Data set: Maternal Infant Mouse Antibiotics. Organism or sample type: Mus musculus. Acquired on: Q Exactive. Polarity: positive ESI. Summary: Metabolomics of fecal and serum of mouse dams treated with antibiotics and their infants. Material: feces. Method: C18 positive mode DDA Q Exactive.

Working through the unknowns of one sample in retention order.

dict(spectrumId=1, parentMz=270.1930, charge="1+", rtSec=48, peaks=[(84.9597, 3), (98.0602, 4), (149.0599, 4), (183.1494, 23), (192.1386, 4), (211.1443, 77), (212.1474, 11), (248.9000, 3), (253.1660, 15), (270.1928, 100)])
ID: Tentatively cyclo(L-Leu-Arg), CC(C)CC1NC(=O)C(CCCNC(=N)N)NC1=O or a related isomer (C12H23N5O2, [M+H]+). Estimated probability 0.51.
Ranked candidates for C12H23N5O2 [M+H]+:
cyclo(L-Leu-Arg), CC(C)CC1NC(=O)C(CCCNC(=N)N)NC1=O, p=0.36
CCC(C)C1NC(=O)C(CCCNC(=N)N)NC1=O (in silico), p=0.08
something else, p=0.56
Peak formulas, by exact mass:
m/z 270.1928 precursor
m/z 253.1660 C12H21N4O2+ loss of NH3
m/z 211.1443 C11H19N2O2+ loss of CH5N3
m/z 183.1494 C10H19N2O+ loss of C2H5N3O
m/z 98.0602 C5H8NO+ loss of C7H16N4O

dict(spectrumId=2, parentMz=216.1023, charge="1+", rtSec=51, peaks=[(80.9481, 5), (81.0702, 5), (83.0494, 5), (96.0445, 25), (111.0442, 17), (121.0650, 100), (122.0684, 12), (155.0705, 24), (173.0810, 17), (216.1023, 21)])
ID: Tentative composition C13H14NO2+. Estimated probability 0.75.
Peak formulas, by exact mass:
m/z 216.1023 precursor
m/z 121.0650 C8H9O+ loss of C5H5NO
m/z 111.0442 C6H7O2+ loss of C7H7N
m/z 96.0445 C5H6NO+ loss of C8H8O
m/z 83.0494 C5H7O+ loss of C8H7NO
m/z 81.0702 C6H9+ loss of C7H5NO2

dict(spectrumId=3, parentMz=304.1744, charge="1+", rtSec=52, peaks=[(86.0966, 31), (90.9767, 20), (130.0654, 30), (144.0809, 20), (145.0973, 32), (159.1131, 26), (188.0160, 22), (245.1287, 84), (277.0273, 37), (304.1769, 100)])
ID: Small ions: 159.1131 C7H15N2O2+, 145.0973 C6H13N2O2+, 144.0809 C10H10N+, 130.0654 C9H8N+, 86.0966 C5H12N+. Possible markers: 130.0654 (indole methylene), 86.0966 (leucine or isoleucine immonium). No formula scored well. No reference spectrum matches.

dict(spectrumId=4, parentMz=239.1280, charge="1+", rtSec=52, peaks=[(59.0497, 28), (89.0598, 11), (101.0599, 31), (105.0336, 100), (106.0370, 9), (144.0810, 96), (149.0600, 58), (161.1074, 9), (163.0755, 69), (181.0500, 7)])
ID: Tentative composition C13H19O4+. Estimated probability 0.71.
Peak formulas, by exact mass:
m/z 181.0500 C9H9O4+ loss of C4H10
m/z 163.0755 C10H11O2+ loss of C3H8O2
m/z 149.0600 C9H9O2+ loss of C4H10O2
m/z 105.0336 C7H5O+ loss of C6H14O3
m/z 101.0599 C5H9O2+ loss of C8H10O2
m/z 89.0598 C4H9O2+ loss of C9H10O2
m/z 59.0497 C3H7O+ loss of C10H12O3

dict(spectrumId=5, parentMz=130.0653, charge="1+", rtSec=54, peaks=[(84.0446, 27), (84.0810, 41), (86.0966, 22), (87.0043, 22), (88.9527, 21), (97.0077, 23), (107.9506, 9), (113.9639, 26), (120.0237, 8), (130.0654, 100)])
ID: Composition C9H8N+; not identified further. May be an in-source fragment. Much of the strong signal is not assigned to this ion.

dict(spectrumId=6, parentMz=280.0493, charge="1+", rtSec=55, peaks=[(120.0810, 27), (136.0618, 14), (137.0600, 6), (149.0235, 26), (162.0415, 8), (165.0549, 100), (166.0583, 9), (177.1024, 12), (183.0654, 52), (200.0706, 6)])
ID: Tentative composition C9H14NO7S+.

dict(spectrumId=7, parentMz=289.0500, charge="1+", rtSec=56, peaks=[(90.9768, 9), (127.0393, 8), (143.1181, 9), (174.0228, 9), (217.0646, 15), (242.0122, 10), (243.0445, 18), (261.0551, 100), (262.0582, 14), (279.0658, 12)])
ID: Tentative composition C10H13N2O6S+. A better scan would help confirm this. Estimated probability 0.65.
Ranked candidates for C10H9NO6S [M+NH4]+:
O=C(O)Cc1c[nH]c2ccc(OS(=O)(=O)O)cc12, p=0.37
something else, p=0.63
Peak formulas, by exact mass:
m/z 261.0551 C9H13N2O5S+ loss of CO
m/z 243.0445 C9H11N2O4S+ loss of CH2O2
m/z 242.0122 C9H8NO5S+ loss of CH5NO
m/z 217.0646 C8H13N2O3S+ loss of C2O3
m/z 174.0228 C6H8NO3S+ loss of C4H5NO3
m/z 127.0393 C6H7O3+ loss of C4H6N2O3S

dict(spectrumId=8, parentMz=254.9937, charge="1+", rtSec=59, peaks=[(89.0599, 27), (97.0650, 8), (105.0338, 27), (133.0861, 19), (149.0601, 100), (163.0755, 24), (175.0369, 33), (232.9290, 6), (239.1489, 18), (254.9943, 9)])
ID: Precursor loses SO3 to 175.0369. No formula scored well. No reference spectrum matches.

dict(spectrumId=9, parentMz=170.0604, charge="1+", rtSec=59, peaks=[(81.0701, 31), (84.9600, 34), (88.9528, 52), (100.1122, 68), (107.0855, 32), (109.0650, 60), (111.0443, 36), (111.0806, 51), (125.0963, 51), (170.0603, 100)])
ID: Composition C11H8NO+; not identified further. Another ion of the same compound would help confirm this. Much of the strong signal is not assigned to this ion.

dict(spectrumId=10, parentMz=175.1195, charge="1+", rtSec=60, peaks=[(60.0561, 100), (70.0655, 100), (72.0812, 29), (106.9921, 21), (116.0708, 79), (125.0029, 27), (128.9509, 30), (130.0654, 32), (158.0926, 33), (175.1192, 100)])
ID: Tentatively Arginine, NC(N)=NCCCC(N)C(=O)O or a related isomer (C6H14N4O2, [M+H]+). Estimated probability 0.64.
Ranked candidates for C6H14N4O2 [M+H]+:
Arginine, NC(N)=NCCCC(N)C(=O)O, p=0.38
something else, p=0.62
Peak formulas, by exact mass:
m/z 175.1192 precursor
m/z 158.0926 C6H12N3O2+ loss of NH3
m/z 116.0708 C5H10NO2+ loss of CH5N3
m/z 72.0812 C4H10N+ loss of C2H5N3O2
m/z 70.0655 C4H8N+ loss of C2H7N3O2

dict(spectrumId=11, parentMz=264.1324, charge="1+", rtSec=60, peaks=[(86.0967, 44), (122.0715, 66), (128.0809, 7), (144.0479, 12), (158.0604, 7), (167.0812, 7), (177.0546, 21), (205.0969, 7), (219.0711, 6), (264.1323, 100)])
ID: C11H19N3NaO3+; most likely C11H19N3O3 as [M+Na]+. No structure assigned. Class: Carboxylic acids and derivatives. Another ion of the same compound would help confirm this. Estimated probability 0.82.
Peak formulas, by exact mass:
m/z 264.1323 precursor
m/z 205.0969 C11H13N2O2+ loss of H6NNaO
m/z 167.0812 C8H11N2O2+ loss of C3H8NNaO
m/z 158.0604 C10H8NO+ loss of CH11N2NaO2
m/z 122.0715 C6H8N3+ loss of C5H11NaO3
m/z 86.0967 C5H12N+ loss of C6H7N2NaO3

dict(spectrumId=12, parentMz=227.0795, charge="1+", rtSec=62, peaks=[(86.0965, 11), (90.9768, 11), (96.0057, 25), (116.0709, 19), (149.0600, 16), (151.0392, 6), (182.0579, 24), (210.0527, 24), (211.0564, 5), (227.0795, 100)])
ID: [M+Na]+ of C11H12N2O2, probably Tryptophan, NC(Cc1c[nH]c2ccccc12)C(=O)O. Estimated probability 0.70.
Ranked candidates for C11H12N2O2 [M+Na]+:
Tryptophan, NC(Cc1c[nH]c2ccccc12)C(=O)O, p=0.70
Isotryptophan, NC(Cc1cc2ccccc2[nH]1)C(=O)O, p=0.04
something else, p=0.26
Peak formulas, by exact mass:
m/z 227.0795 precursor
m/z 210.0527 C11H9NNaO2+ loss of NH3
m/z 182.0579 C10H9NNaO+ loss of CH3NO
m/z 151.0392 C9H6NNa+•
m/z 149.0600 C9H9O2+ loss of C2H3N2Na
m/z 116.0709 C5H10NO2+ loss of C6H2NNa
m/z 96.0057 C2H3NNaO2+ loss of C9H9N

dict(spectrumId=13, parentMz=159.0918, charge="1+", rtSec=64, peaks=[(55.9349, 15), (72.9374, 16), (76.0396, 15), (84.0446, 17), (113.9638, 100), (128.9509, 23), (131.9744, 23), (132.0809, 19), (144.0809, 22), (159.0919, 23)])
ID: Tentative composition C10H11N2+. Much of the strong signal is not assigned to this ion.

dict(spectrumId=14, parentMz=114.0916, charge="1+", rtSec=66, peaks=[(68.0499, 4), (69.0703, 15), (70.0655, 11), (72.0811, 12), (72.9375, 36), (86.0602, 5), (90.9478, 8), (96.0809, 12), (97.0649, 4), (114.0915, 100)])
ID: C6H12NO+; most likely C6H11NO as [M+H]+. No structure assigned. Estimated probability 0.79.
Ranked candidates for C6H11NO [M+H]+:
Caprolactam, OC1=NCCCCC1, p=0.26
3-iminohexan-2-one, CCCC(=N)C(C)=O, p=0.05
something else, p=0.69
Peak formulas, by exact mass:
m/z 114.0915 precursor
m/z 97.0649 C6H9O+ loss of NH3
m/z 96.0809 C6H10N+ loss of H2O
m/z 86.0602 C4H8NO+ loss of C2H4
m/z 72.0811 C4H10N+ loss of C2H2O
m/z 70.0655 C4H8N+ loss of C2H4O
m/z 69.0703 C5H9+ loss of CH3NO
m/z 68.0499 C4H6N+ loss of C2H6O

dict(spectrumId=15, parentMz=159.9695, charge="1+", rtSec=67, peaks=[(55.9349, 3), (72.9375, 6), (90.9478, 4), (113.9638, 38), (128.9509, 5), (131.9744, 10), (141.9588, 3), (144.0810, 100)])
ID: Reads as inorganic or metal-containing ion. Estimated probability 0.80.
